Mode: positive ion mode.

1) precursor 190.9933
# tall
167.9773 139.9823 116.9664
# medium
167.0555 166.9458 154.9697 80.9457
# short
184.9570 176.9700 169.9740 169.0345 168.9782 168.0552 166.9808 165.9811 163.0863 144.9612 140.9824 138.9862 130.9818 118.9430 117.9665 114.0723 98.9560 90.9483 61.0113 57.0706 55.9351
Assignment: Reads as inorganic or metal-containing ion. Retention 1.3 min.

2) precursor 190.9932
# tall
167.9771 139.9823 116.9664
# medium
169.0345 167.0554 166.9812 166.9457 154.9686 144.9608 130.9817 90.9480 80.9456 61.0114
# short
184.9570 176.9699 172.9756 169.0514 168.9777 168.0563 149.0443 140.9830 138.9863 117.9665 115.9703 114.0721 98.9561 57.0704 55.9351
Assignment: Reads as inorganic or metal-containing ion. Retention 1.2 min.

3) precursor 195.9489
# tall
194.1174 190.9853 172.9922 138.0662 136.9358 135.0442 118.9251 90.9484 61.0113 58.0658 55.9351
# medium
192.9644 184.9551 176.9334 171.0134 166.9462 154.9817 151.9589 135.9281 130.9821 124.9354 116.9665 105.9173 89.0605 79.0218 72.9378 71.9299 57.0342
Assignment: Reads as inorganic or metal-containing ion. A better scan would help confirm this. Retention 1.2 min.

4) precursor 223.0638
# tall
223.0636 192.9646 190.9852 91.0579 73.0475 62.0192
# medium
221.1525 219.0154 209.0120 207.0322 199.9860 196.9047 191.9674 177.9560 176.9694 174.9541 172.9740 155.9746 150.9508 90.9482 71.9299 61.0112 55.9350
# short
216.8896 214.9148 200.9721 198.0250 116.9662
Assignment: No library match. No confident formula. Losses from the precursor: C6H10O5 to 61.0112. Retention 1.2 min.

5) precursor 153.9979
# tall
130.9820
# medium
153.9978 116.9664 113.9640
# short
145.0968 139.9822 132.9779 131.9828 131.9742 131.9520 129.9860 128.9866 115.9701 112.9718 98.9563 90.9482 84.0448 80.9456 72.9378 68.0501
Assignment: Reads as inorganic or metal-containing ion. Retention 1.3 min.

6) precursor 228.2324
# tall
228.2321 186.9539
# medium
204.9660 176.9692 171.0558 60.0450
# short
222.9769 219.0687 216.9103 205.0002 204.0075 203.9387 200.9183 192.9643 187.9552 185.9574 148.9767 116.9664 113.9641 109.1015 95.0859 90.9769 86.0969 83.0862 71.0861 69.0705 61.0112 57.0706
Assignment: Ion formula probably C14H30NO+. A better scan would help confirm this. Retention 1.2 min.

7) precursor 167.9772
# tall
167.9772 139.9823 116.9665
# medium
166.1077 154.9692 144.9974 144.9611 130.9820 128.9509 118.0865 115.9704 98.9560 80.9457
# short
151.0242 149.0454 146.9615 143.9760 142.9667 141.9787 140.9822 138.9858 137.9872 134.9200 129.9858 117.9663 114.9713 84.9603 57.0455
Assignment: Reads as inorganic or metal-containing ion. Retention 1.3 min.

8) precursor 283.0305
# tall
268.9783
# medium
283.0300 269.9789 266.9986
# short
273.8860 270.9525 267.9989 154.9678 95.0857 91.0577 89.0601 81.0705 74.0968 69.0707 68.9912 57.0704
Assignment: Reads as inorganic or metal-containing ion. A better scan would help confirm this. Retention 1.2 min.

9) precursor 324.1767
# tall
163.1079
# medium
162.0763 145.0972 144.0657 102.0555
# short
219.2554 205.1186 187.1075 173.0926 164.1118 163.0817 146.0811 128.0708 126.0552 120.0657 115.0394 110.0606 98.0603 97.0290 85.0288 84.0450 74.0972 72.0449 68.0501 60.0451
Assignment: C12H26N3O7+; most likely C12H25N3O7 as [M+H]+. No structure assigned. Retention 1.3 min.
Fragment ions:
  m/z 205.1186 C8H17N2O4+
  m/z 163.1079 C6H15N2O3+
  m/z 162.0763 C6H12NO4+
  m/z 145.0972 C6H13N2O2+
  m/z 144.0657 C6H10NO3+
  m/z 115.0394 C5H7O3+
  m/z 102.0555 C4H8NO2+
  m/z 84.0450 C4H6NO+
  m/z 74.0972 C4H12N+
Candidates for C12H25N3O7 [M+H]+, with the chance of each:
  4-O-(6-Amino-6-deoxy-glucopyranosyl)-2-deoxy-streptamine, NCC1OC(OC2C(N)CC(N)C(O)C2O)C(O)C(O)C1O: 27%
  Paromamine, NC1CC(N)C(OC2OC(CO)C(O)C(O)C2N)C(O)C1O: 21%
  Tobramycin, fragment AB or degraded, NC1CC(N)C(OC2OC(CO)C(O)C(N)C2O)C(O)C1O: 10%
  something else: 42%

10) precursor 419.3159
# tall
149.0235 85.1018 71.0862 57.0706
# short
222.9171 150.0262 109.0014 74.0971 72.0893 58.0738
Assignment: C26H43O4+; most likely C26H42O4 as [M+H]+. No structure assigned. Class: Benzene and substituted derivatives. Retention 1.3 min.
Fragment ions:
  m/z 149.0235 C8H5O3+
  m/z 85.1018 C6H13+
  m/z 71.0862 C5H11+
  m/z 57.0706 C4H9+
Candidates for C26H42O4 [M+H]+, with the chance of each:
  Diisononyl phthalate, CC(C)CCCCCCOC(=O)c1ccccc1C(=O)OCCCCCCC(C)C: 30%
  Bis(3,5,5-trimethylhexyl) phthalate, CC(CCOC(=O)c1ccccc1C(=O)OCCC(C)CC(C)(C)C)CC(C)(C)C: 5%
  bis(2,4-dimethylheptyl) benzene-1,2-dicarboxylate, CCCC(C)CC(C)COC(=O)c1ccccc1C(=O)OCC(C)CC(C)CCC: 3%
  something else: 62%

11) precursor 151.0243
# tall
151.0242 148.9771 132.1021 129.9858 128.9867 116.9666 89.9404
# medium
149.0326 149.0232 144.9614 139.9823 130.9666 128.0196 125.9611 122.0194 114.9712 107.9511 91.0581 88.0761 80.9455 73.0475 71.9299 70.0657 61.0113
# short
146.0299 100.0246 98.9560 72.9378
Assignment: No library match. No confident formula. Retention 1.2 min.

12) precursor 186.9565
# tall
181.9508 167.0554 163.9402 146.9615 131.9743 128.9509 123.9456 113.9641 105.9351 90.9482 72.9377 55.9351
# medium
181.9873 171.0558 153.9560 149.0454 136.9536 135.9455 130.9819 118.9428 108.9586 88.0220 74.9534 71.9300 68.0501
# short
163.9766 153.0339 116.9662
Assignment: Reads as inorganic or metal-containing ion. Retention 1.2 min.

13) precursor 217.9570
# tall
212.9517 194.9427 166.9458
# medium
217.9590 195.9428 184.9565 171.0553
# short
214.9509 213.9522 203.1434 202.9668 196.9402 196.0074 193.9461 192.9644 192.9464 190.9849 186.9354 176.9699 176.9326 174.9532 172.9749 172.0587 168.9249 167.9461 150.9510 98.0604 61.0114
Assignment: Reads as inorganic or metal-containing ion. Retention 1.2 min.

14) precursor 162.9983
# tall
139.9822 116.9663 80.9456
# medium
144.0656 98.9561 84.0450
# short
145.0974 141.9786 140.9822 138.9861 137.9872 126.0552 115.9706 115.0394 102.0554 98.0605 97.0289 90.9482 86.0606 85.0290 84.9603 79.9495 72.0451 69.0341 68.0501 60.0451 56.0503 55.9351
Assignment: Reads as inorganic or metal-containing ion. Retention 1.3 min.

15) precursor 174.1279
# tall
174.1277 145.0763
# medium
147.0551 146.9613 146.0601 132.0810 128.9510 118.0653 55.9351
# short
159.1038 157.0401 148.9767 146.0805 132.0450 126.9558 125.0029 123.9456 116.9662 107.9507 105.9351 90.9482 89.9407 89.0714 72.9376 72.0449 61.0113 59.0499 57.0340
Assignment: C12H16N+; most likely C12H15N as [M+H]+. No structure assigned. Retention 1.2 min.

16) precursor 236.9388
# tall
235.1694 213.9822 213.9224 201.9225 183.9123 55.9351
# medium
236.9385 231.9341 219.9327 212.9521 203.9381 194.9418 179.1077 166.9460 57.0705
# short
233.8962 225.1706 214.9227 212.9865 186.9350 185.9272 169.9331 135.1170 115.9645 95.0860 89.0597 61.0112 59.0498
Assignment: Reads as inorganic or metal-containing ion. Retention 1.2 min.

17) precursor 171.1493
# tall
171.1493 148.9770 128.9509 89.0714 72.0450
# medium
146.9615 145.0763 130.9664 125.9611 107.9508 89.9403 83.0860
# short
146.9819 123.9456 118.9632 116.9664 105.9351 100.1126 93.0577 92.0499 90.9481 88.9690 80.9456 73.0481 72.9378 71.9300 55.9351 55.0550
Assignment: Tentatively 3-Cyclohexyl-1,1-dimethylurea, CN(C)C(=O)NC1CCCCC1 (C9H18N2O, [M+H]+). Retention 1.2 min.
Fragment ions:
  m/z 171.1493 C9H19N2O+ (precursor)
  m/z 92.0499 C6H6N+
  m/z 89.0714 C3H9N2O+
  m/z 83.0860 C6H11+
  m/z 72.0450 C3H6NO+
  m/z 55.0550 C4H7+
Candidates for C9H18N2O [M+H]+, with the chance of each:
  3-Cyclohexyl-1,1-dimethylurea, CN(C)C(=O)NC1CCCCC1: 52%
  something else: 48%

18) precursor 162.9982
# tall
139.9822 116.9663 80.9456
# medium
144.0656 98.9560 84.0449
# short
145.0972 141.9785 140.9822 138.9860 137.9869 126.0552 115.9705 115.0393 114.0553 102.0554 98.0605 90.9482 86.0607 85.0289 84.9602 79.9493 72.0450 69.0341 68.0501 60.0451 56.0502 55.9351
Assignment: Reads as inorganic or metal-containing ion. Retention 1.2 min.

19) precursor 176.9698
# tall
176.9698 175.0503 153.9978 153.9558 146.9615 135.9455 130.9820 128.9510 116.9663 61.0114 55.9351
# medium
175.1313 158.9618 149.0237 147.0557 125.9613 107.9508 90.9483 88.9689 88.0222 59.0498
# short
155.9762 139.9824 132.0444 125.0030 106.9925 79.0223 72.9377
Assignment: Reads as inorganic or metal-containing ion. Retention 1.2 min.

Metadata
Mass spectrometer: Q Exactive HF
Study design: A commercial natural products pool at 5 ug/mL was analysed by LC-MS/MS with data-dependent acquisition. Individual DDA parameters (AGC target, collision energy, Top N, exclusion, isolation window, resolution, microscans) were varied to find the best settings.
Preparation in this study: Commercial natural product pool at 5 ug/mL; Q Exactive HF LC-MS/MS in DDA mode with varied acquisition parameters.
Sample metadata: material: commercial natural products pool; method: DDA, isolation window setting 4; dose: 5 ug/mL
Study: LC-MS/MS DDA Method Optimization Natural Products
